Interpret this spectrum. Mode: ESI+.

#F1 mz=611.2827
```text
85.0289, 8 "C4H5O2+"
93.0702, 1
95.0501, 1
109.1018, 2
119.8936, 1
121.1015, 1
123.1167, 1
129.0544, 5 "C6H9O3+"
133.1010, 1
147.0655, 1
147.1164, 2
149.1329, 1
151.1112, 6 "C10H15O+"
153.0915, 2
155.0106, 1
161.1324, 3
175.1480, 1
231.2106, 3
259.2055, 2
261.0370, 1
277.2161, 25 "C18H29O2+"
283.2555, 1
300.0628, 1
303.0497, 100 "C15H11O7+"
335.0745, 5 "C9H20O11P+"
351.2527, 69 "C21H35O4+"
356.0695, 1
431.2211, 1
465.1001, 1
```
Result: A weak lead: LPI 18:3;O, C27H47O13P, [M+H]+. A better scan would help confirm this. Eluted at 7.1 min.

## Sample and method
Species: Parryella filifolia
Instrument: Orbitrap Fusion
Setting: botanical garden, adult live plants
Data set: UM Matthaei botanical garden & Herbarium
Keywords: Plant peptides
MassIVE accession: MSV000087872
